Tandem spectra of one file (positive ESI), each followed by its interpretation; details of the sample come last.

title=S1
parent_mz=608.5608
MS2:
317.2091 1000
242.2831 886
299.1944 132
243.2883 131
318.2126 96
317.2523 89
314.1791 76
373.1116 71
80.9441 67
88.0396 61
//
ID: Small ions: 88.0396 C3H6NO2+. Retention time: 6.1 min.

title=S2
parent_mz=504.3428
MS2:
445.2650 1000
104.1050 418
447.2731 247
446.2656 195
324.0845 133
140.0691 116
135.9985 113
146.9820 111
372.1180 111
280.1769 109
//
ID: Ion formula probably C24H52NNaO6P+. Retention time: 6.6 min.

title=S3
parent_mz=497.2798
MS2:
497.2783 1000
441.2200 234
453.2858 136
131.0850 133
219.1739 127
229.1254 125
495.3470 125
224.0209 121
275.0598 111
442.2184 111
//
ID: Ion formula probably C28H43NaO4P+. Another ion of the same compound would help confirm this. Retention time: 8.2 min.

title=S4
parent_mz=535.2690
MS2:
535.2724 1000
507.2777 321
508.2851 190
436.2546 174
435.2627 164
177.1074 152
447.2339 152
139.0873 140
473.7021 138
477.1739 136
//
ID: Small ions: 139.0873 C7H11N2O+. Retention time: 8.3 min.

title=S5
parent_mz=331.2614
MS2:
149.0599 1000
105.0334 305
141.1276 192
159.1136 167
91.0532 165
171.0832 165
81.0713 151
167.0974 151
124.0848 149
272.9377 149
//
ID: Tentative formulas, best first: C22H35O2+ (33% of fragment height). Retention time: 8.5 min.

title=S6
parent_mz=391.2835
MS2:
149.0221 1000 = C8H5O3+
150.0237 187
121.0301 128
389.2565 108
165.1141 99
184.8866 99
232.1320 92
269.0954 85
228.1334 81
333.1686 81
//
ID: C24H39O4+; most likely C24H38O4 as [M+H]+. No structure assigned. (p = 0.79). Retention time: 9.0 min.
Chance of each structure for C24H38O4 [M+H]+: 2-O-octan-3-yl 1-O-octyl benzene-1,2-dicarboxylate, CCCCCCCCOC(=O)c1ccccc1C(=O)OC(CC)CCCCC 0.05; Dioctyl Phthalate, CCCCCCCCOC(=O)c1ccccc1C(=O)OCCCCCCCC 0.04; 2-hexadecoxycarbonylbenzoic acid, CCCCCCCCCCCCCCCCOC(=O)c1ccccc1C(=O)O 0.04; something else 0.87

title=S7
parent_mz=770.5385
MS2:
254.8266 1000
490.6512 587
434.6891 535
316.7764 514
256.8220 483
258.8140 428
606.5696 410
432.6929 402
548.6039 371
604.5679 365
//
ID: No confident match or formula. Retention time: 11.1 min.

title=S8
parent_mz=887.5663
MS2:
591.2582 1000 = C35H35N4O5+
887.5612 476 = C55H75N4O6+ (precursor)
869.5566 325 = C55H73N4O5+
592.2606 318
198.8614 256
610.2838 248
609.2757 236 = C35H37N4O6+
317.2572 206
256.8192 186
127.9406 169
//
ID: Ion formula probably C55H75N4O6+. (p = 0.58). Retention time: 11.5 min.
Chance of each structure for C55H74N4O6 [M+H]+: Bacteriochlorophyll B, CC=C1c2cc3[nH]c4c(c3C)C(=O)C(C(=O)OC)c4c3nc(cc4[nH]c(cc(n2)C1C)c(C(C)=O)c4C)C(C)C3CCC(=O)OCC=C(C)CCCC(C)CCCC(C)CCCC(C)C 0.15; something else 0.85

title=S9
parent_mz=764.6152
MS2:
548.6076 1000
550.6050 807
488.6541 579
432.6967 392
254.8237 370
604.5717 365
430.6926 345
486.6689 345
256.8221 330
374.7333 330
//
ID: Ion formula probably C42H87NO8P+. Much of the strong signal is not assigned to this ion. Retention time: 12.0 min.

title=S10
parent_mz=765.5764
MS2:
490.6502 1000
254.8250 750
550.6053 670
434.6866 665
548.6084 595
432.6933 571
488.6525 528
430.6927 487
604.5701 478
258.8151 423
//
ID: Unassigned. Retention time: 13.0 min.

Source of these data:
Organism: Porites
Acquired on: maXis
Study design: Coral (Porites) samples were collected to allow 3D visualization of the coral metabolome.
Run details: material: coral tissue
Project: 3D Coral Metabolomics
